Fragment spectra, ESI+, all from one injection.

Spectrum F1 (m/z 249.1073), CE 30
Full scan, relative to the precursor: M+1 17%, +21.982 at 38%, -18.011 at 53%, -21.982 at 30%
s [> 40 %]:
231.0973 [C9H15N2O5+]
m [10–40 %]:
58.0658 [C3H8N+], 72.0449 [C3H6NO+], 160.0605 [C6H10NO4+], 190.0706 [C7H12NO5+]
w [≤ 10 %]:
93.0700, 98.0602 [C5H8NO+], 102.0548, 102.1209, 106.0665, 140.0703, 140.1433, 158.0810, 161.0957, 172.0615 [C7H10NO4+], 175.1117, 186.0762 [C8H12NO4+], 203.1435, 226.9535, 231.1354, 232.0802, 232.1006
Annotation: C9H17N2O6+; most likely C9H16N2O6 as [M+H]+. No structure assigned. (p = 0.85). RT = 10.6 min

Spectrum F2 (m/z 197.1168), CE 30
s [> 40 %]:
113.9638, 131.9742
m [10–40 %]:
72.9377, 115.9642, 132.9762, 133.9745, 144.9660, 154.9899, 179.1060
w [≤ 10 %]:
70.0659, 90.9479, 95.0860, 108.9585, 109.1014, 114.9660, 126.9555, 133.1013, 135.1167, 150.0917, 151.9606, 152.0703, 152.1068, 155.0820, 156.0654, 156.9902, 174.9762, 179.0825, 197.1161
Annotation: C11H17O3+; most likely C11H16O3 as [M+H]+. No structure assigned. Some main peaks are unassigned, so the spectrum may be mixed. The spectrum may be mixed. RT = 10.6 min

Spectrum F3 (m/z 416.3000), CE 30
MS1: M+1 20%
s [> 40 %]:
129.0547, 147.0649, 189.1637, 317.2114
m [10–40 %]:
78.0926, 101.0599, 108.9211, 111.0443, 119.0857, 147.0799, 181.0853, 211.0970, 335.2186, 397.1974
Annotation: Candidate ion formulas, none certain: C22H42NO6+, score 0.64. Assuming C22H42NO6+: fragments: 317.2114 C20H29O3+, 211.0970 C11H15O4+, 189.1637 C14H21+, 147.0799 C10H11O+, 147.0649 C6H11O4+, 129.0547 C6H9O3+, 119.0857 C9H11+, 111.0443 C6H7O2+, 101.0599 C5H9O2+. RT = 10.7 min

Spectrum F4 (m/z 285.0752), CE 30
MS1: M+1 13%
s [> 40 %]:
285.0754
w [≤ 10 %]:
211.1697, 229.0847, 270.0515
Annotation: Best ion formula, uncertain: C16H13O5+. A better scan would help confirm this. RT = 10.7 min

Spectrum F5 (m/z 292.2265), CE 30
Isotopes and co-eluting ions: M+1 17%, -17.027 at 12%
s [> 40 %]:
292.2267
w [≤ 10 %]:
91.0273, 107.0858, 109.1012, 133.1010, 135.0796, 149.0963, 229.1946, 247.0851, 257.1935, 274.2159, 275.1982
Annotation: Composition C18H30NO2+; not identified further. RT = 10.7 min

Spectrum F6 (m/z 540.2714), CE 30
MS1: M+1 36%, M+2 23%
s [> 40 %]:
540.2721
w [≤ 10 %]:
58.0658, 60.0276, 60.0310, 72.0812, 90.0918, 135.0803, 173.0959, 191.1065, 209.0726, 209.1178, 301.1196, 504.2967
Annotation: Neutral losses: HCl to 504.2967. Small ions: 135.0803 C9H11O+, 90.0918 C4H12NO+, 72.0812 C4H10N+. RT = 10.7 min

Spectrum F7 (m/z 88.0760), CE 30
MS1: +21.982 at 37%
s [> 40 %]:
60.0451 [C2H6NO+], 88.0761 [precursor]
m [10–40 %]:
70.0657 [C4H8N+], 71.0133, 72.0450 [C3H6NO+]
w [≤ 10 %]:
53.0393, 56.0502, 61.0484, 70.0294, 71.0497 [C4H7O+], 72.0812, 72.9987
Annotation: C4H10NO+; most likely C4H9NO as [M+H]+. No structure assigned. (p = 0.77). RT = 10.7 min.
Structure candidates for C4H9NO [M+H]+, most likely first: N-ethylacetamide, CCNC(C)=O 0.37; Butyramide, CCCC(N)=O 0.08; not listed 0.55

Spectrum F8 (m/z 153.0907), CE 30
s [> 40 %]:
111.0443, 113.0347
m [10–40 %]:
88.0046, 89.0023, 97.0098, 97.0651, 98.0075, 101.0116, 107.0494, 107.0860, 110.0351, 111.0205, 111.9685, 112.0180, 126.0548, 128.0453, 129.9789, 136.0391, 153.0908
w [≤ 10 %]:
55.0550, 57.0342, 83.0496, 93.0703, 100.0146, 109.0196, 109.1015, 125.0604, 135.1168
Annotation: C9H13O2+; most likely C9H12O2 as [M+H]+. No structure assigned. The spectrum may be mixed. RT = 10.7 min

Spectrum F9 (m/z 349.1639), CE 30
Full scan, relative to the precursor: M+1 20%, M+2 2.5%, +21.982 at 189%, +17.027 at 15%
s [> 40 %]:
133.0647 [C9H9O+]
w [≤ 10 %]:
105.0701 [C8H9+], 107.0494, 121.0649 [C8H9O+], 134.0680, 135.0801, 145.0646 [C10H9O+], 163.0751, 181.0857
Annotation: Likely Bisphenol F Bis(2,3-dihydroxypropyl) Ether, OCC(O)COc1ccc(Cc2ccc(OCC(O)CO)cc2)cc1 or a close isomer (C19H24O6, [M+H]+). (p = 0.78). RT = 10.7 min.
Structure candidates for C19H24O6 [M+H]+, most likely first: Bisphenol F Bis(2,3-dihydroxypropyl) Ether, OCC(O)COc1ccc(Cc2ccc(OCC(O)CO)cc2)cc1 0.47; OC(COCOCC(O)COc1ccccc1)COc1ccccc1 0.18; OCC(O)COc1ccccc1Cc1ccccc1OCC(O)CO 0.03; not listed 0.32

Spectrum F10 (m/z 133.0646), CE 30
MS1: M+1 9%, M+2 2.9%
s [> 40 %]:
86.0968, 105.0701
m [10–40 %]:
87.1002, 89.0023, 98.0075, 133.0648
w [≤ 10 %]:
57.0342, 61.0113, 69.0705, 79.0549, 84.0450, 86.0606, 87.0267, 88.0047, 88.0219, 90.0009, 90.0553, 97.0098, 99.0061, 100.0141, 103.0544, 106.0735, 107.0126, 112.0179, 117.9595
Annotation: Neutral losses: CO to 105.0701. Small ions: 105.0701 C8H9+, 86.0968 C5H12N+. Possible markers: 86.0968 (leucine or isoleucine immonium). RT = 10.7 min

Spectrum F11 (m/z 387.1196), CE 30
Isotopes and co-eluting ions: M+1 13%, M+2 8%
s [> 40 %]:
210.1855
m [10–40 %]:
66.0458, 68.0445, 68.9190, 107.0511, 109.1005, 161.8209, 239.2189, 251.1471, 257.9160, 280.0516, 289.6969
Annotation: Composition C19H24KO6+; not identified further. This ion alone may not settle the call. Some main peaks are unassigned, so the spectrum may be mixed. RT = 10.7 min

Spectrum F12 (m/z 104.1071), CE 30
s [> 40 %]:
58.0659 [C3H8N+ dimethyliminium], 104.1072 [precursor]
m [10–40 %]:
60.0815 [C3H10N+ protonated trimethylamine], 87.0444
w [≤ 10 %]:
56.0502, 59.0691, 61.0113, 61.0404, 69.0341, 75.0639, 79.0547, 86.0322, 86.0604, 95.0495
Annotation: C5H14NO, seen as [M]+; assigned to Choline, C[N+](C)(C)CCO. Likely class: Organonitrogen compounds. A better scan would help confirm this. (p = 0.91) The spectrum may be mixed. RT = 10.7 min.
Structure candidates for C5H14NO [M]+, most likely first: Choline, C[N+](C)(C)CCO 0.91; not listed 0.09

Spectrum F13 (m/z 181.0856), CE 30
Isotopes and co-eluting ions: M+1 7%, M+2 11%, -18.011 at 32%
s [> 40 %]:
105.0701 [C8H9+], 133.0647 [C9H9O+]
m [10–40 %]:
56.9655, 107.0494 [C7H7O+], 116.9721, 121.0649 [C8H9O+], 139.9877, 145.0648 [C10H9O+]
w [≤ 10 %]:
57.0342, 75.0446, 91.0546, 93.0701 [C7H9+], 97.9917, 105.0339, 106.0735, 109.0650 [C7H9O+], 111.9685, 116.0018, 117.0699, 129.9789, 134.0683, 135.0804, 136.0755, 140.0681, 140.9509, 148.9615, 163.1113, 164.0702
Annotation: C10H13O3+; most likely C10H12O3 as [M+H]+. No structure assigned. (p = 0.77). RT = 10.8 min

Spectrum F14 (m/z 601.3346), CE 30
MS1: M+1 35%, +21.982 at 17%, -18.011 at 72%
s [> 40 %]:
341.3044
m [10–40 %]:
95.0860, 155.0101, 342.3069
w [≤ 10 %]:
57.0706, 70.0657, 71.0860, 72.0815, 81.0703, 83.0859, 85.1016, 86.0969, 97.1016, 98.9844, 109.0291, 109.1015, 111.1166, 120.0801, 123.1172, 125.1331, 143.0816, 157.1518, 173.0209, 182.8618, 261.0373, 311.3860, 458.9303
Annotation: Composition C27H54O12P+; not identified further. RT = 10.8 min

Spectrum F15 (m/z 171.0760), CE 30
s [> 40 %]:
84.0448 [C4H6NO+], 130.0499 [C5H8NO3+]
m [10–40 %]:
72.0449 [C3H6NO+], 89.0713 [C3H9N2O+], 148.9769
w [≤ 10 %]:
55.0548, 83.0860 [C6H11+], 85.0481, 97.0078, 109.1015, 120.0234, 125.9611, 126.0914, 128.9506, 129.0657, 130.0082, 130.9662, 131.0533, 146.9612, 148.0183, 152.0706, 171.0766 [precursor]
Annotation: [M+H-H2O]+ of C7H12N2O4; best candidate, uncertain: Aceglutamide, CC(=O)NC(CCC(N)=O)C(=O)O. (p = 0.55) The spectrum may be mixed. RT = 10.8 min.
Structure candidates for C7H12N2O4 [M+H-H2O]+, most likely first: Aceglutamide, CC(=O)NC(CCC(N)=O)C(=O)O 0.55; not listed 0.45

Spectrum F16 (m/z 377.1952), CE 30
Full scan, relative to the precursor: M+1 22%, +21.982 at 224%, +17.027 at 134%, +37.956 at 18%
s [> 40 %]:
135.0803 [C9H11O+], 209.1170 [C12H17O3+ (*C(C)(C)c1ccc(OCC(O)CO)cc1)]
w [≤ 10 %]:
107.0492, 136.0836, 161.0962, 210.1203, 287.1269, 361.1642 [C20H25O6+], 362.1671
Annotation: Likely Bisphenol A bis(2,3-dihydroxypropyl) ether, CC(C)(c1ccc(OCC(O)CO)cc1)c1ccc(OCC(O)CO)cc1 (C21H28O6, [M+H]+). (p = 0.85). RT = 10.8 min.
Structure candidates for C21H28O6 [M+H]+, most likely first: Bisphenol A bis(2,3-dihydroxypropyl) ether, CC(C)(c1ccc(OCC(O)CO)cc1)c1ccc(OCC(O)CO)cc1 0.85; not listed 0.15

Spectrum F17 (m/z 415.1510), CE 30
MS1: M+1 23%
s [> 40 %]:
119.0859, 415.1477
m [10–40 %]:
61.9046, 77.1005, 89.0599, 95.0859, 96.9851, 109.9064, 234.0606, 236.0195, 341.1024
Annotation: Small ions: 119.0859 C9H11+, 95.0859 C7H11+, 89.0599 C4H9O2+. Possible markers: 89.0599 (polyethylene glycol unit). RT = 10.8 min

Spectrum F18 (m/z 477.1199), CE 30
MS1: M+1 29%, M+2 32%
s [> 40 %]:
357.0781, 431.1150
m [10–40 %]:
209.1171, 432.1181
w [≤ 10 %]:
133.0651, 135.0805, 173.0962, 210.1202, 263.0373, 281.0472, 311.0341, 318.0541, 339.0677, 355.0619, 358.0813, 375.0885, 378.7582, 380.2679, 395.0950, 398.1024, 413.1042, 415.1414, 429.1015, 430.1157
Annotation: Neutral losses: CH2O2 to 431.1150. Small ions: 135.0805 C9H11O+. RT = 10.8 min

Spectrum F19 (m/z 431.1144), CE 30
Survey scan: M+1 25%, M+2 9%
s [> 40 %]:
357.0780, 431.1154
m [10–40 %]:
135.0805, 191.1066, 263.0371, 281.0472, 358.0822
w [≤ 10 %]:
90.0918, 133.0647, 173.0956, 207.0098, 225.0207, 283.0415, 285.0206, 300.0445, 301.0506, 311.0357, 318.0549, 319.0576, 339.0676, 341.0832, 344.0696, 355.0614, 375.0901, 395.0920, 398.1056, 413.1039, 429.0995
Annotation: Small ions: 135.0805 C9H11O+, 133.0647 C9H9O+, 90.0918 C4H12NO+. RT = 10.8 min

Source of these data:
Sample origin: Mus musculus
Mass spectrometer: Thermo Q Exactive Orbitrap
Study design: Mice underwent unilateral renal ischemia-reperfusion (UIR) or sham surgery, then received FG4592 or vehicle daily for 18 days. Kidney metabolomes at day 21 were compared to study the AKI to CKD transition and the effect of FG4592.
Strain: C57BL/6
Method: positive mode
Treatment: unilateral ischemia-reperfusion (UIR)
Material: kidney
Time: day 21 after surgery
Project: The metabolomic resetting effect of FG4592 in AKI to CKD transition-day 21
